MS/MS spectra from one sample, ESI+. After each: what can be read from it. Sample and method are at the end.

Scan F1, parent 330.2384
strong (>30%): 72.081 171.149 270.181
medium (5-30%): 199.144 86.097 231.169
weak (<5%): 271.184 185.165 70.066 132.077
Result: Peaks explained: 171.149 C9H19N2O+, 72.081 C4H10N+. C16H32N3O4+; most likely C16H31N3O4 as [M+H]+. No structure assigned. Confidence 0.97. Retention time: 2.5 min.
Possible structures for C16H31N3O4 [M+H]+ (probability): Val-Val-Leu, CC(C)CC(NC(=O)C(NC(=O)C(N)C(C)C)C(C)C)C(=O)O (29%) | Val-Val-Ile, CCC(C)C(NC(=O)C(NC(=O)C(N)C(C)C)C(C)C)C(=O)O (18%) | none of these (53%)

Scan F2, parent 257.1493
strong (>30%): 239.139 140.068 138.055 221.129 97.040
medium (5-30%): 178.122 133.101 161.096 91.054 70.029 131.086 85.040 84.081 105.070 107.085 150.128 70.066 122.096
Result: Losses from the precursor: H2O to 239.139, 2 H2O to 221.129. Tentative composition C12H21N2O4+. Another ion of the same compound would help confirm this. Confidence 0.90. Retention time: 2.6 min.

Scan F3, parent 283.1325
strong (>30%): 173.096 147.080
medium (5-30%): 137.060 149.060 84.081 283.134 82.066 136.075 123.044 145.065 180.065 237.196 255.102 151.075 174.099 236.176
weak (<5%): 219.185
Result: Small ions: 147.080 C10H11O+, 123.044 C7H7O2+, 84.081 C5H10N+, 82.066 C5H8N+. Commonly read as 84.081 (lysine or pipecolate immonium), though other structures fit. Retention time: 2.6 min.

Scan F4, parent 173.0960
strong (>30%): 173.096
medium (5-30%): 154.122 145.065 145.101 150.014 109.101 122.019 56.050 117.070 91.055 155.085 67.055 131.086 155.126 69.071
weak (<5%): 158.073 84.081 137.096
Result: Losses from the precursor: H2O to 155.085, CO to 145.101, C2H4 to 145.065, C2H2O to 131.086. Small ions: 155.085 C12H11+, 145.101 C11H13+, 131.086 C10H11+, 117.070 C9H9+, 109.101 C8H13+, 91.055 C7H7+, 67.055 C5H7+. Commonly read as 91.055 (benzyl or tropylium), though other structures fit. Retention time: 2.6 min.

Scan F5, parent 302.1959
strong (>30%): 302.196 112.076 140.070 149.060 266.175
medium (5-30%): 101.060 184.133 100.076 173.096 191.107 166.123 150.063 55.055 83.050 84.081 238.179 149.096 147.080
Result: Losses from the precursor: 2 H2O to 266.175, CH2O2 + H2O to 238.179. Fragment formulas: 149.060 C9H9O2+, 140.070 C7H10NO2+, 112.076 C6H10NO+. C15H28NO5+; most likely C15H27NO5 as [M+H]+. No structure assigned. Confidence 0.88. Retention time: 2.6 min.

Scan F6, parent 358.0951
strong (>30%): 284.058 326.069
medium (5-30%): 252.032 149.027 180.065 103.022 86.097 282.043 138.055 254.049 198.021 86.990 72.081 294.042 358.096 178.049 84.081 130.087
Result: Losses from the precursor: CH4O to 326.069. Main product ions: 326.069 C14H16NO6S+, 252.032 C11H10NO4S+, 149.027 C5H9O3S+. C15H20NO7S+; most likely C15H19NO7S as [M+H]+. No structure assigned. Confidence 0.76. Retention time: 2.6 min.

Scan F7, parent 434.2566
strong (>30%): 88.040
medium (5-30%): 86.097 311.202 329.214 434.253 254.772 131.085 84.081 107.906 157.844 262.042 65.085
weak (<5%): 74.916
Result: Small ions: 131.085 C10H11+, 88.040 C3H6NO2+, 86.097 C5H12N+, 84.081 C5H10N+. Candidate ion formulas, none certain: C24H37ClN3O2+, score 0.15. Retention time: 2.6 min.

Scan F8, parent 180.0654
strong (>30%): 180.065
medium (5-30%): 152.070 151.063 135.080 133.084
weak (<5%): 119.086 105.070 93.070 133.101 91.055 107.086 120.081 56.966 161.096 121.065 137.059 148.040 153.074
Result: Losses from the precursor: CO to 152.070. Tentative composition C9H10NO3+. Another ion of the same compound would help confirm this. Confidence 0.85. Retention time: 2.6 min.

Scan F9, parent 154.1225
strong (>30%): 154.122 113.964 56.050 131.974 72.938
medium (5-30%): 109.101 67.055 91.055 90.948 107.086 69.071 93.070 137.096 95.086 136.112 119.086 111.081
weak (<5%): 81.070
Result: Losses from the precursor: NH3 to 137.096, H2O to 136.112, H2O + NH3 to 119.086, CH3NO to 109.101. Composition C9H16NO+; not identified further. Confidence 0.98. Retention time: 2.6 min.

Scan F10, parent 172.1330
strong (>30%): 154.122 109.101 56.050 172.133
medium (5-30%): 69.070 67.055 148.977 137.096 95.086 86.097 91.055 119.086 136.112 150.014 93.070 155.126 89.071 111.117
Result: Losses from the precursor: H2O to 154.122, H2O + NH3 to 137.096. Assigned ions: 154.122 C9H16NO+, 109.101 C8H13+, 56.050 C3H6N+. C9H18NO2+; most likely C9H17NO2 as [M+H]+. No structure assigned. Confidence 0.75. Retention time: 2.6 min.

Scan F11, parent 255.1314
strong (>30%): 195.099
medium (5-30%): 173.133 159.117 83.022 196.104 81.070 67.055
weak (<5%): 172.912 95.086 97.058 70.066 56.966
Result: Small ions: 81.070 C6H9+. Retention time: 2.6 min.

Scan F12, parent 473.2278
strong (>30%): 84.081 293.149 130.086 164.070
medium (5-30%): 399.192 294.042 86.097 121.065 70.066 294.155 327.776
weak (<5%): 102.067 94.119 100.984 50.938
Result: Candidate ion formulas, none certain: C25H33N2O7+, score 0.71. Assuming C25H33N2O7+: main product ions: 293.149 C15H21N2O4+, 130.086 C6H12NO2+, 84.081 C5H10N+. Retention time: 2.6 min.

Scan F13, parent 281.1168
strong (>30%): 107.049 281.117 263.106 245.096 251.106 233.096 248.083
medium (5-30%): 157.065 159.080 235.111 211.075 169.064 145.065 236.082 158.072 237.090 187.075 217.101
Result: Losses from the precursor: H2O to 263.106, CH2O to 251.106, 2 H2O to 245.096, CH2O2 to 235.111. Fragment formulas: 251.106 C17H15O2+, 245.096 C18H13O+, 233.096 C17H13O+, 159.080 C11H11O+, 157.065 C11H9O+, 107.049 C7H7O+. C18H17O3+; most likely C18H16O3 as [M+H]+. No structure assigned. Confidence 0.82. Retention time: 2.6 min.

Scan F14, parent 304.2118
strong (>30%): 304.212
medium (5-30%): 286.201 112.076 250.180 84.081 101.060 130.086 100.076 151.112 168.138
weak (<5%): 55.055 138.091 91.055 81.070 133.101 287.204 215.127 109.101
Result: Losses from the precursor: 3 H2O to 250.180. Fragment formulas: 250.180 C15H24NO2+, 112.076 C6H10NO+. C15H30NO5+; most likely C15H29NO5 as [M+H]+. No structure assigned. Confidence 0.98. Retention time: 2.6 min.

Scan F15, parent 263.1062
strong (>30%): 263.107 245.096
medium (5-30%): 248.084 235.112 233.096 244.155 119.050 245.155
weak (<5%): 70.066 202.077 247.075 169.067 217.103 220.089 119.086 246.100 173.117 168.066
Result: Losses from the precursor: H2O to 245.096, CO to 235.112, CH2O to 233.096. Small ions: 173.117 C9H17O3+, 119.086 C9H11+, 70.066 C4H8N+. Candidate ion formulas, none certain: C10H19N2O4S+, score 0.19. Retention time: 2.7 min.

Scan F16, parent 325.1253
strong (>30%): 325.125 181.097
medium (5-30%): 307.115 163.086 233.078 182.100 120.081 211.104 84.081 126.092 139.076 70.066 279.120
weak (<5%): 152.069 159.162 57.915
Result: Losses from the precursor: H2O to 307.115. Tentative composition C14H22NaO7+. Another ion of the same compound would help confirm this. Retention time: 2.7 min.

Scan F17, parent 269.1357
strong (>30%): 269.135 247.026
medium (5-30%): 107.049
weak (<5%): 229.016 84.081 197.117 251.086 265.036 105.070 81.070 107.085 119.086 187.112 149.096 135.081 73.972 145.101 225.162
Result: Small ions: 119.086 C9H11+, 107.085 C8H11+, 105.070 C8H9+, 81.070 C6H9+. Retention time: 2.7 min.

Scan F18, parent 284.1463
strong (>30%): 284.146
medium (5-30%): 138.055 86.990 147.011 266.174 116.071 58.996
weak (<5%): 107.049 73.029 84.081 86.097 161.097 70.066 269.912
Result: Small ions: 116.071 C5H10NO2+, 86.097 C5H12N+, 84.081 C5H10N+, 73.029 C3H5O2+. Commonly read as 86.097 (leucine or isoleucine immonium), 84.081 (lysine or pipecolate immonium), though other structures fit. Retention time: 2.7 min.

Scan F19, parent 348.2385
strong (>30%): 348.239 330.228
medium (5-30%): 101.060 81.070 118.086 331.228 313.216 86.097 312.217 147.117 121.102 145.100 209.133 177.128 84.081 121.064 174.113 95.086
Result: Losses from the precursor: H2O to 330.228, 2 H2O to 312.217. C17H34NO6+; most likely C17H33NO6 as [M+H]+. No structure assigned. A better scan would help confirm this. Confidence 0.78. Retention time: 2.7 min.

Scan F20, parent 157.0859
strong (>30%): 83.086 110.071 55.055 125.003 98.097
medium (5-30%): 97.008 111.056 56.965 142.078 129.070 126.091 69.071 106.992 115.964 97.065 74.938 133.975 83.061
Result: Losses from the precursor: C2H4O2 to 97.065, C2H2O3 to 83.086. Fragments: 83.086 C6H11+, 55.055 C4H7+. Composition C8H13O3+; not identified further. Retention time: 2.7 min.

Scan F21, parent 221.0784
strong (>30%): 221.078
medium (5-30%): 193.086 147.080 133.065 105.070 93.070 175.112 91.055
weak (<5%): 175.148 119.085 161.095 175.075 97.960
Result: Peaks explained: 147.080 C10H11O+, 133.065 C9H9O+, 105.070 C8H9+, 93.070 C7H9+. Tentative composition C10H14NaO4+. Retention time: 2.7 min.

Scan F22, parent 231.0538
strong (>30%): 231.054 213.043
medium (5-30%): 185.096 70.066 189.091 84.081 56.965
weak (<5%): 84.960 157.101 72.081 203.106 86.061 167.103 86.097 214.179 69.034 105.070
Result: Reads as metal adduct ion. A better scan would help confirm this. Confidence 0.93. Retention time: 2.7 min.

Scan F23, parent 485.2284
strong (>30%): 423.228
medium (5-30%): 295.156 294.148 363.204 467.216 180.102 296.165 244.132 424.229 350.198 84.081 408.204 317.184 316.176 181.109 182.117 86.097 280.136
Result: Small ions: 86.097 C5H12N+, 84.081 C5H10N+. Retention time: 2.7 min.

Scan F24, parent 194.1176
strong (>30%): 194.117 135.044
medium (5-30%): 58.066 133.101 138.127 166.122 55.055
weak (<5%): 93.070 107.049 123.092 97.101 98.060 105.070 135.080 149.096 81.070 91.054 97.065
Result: Losses from the precursor: C3H9N to 135.044. Composition C11H16NO2+; not identified further. A better scan would help confirm this. Confidence 0.94. Retention time: 2.7 min.

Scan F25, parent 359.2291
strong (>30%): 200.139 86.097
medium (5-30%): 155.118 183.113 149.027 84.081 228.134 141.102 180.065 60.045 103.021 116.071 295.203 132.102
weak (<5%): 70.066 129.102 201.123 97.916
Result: Assigned ions: 200.139 C9H18N3O2+, 86.097 C5H12N+. [M+H]+ of C16H30N4O5; a weak lead is Asn-Ile-Leu, CCC(C)C(NC(=O)C(N)CC(N)=O)C(=O)NC(CC(C)C)C(=O)O or something close to it. Confidence 0.52. Retention time: 2.7 min.

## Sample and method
Organism or sample type: Rattus norvegicus
Instrument: Q Exactive
Preparation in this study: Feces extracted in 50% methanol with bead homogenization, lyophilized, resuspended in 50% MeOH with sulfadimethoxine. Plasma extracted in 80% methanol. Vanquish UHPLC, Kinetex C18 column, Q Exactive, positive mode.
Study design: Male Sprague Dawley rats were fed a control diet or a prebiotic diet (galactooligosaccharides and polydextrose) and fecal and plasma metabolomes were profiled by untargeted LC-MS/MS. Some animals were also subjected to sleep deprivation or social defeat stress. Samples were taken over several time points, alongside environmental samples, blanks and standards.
Strain: Sprague Dawley
Time: time point 2
Latitude and longitude as deposited: 42.06 N, 87.67 W
Material: feces
Method: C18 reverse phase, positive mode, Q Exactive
Extract: methanol-water methanol-water (1:1)
Treatment: control diet
Study: ONR Primary - Stool and Plasma
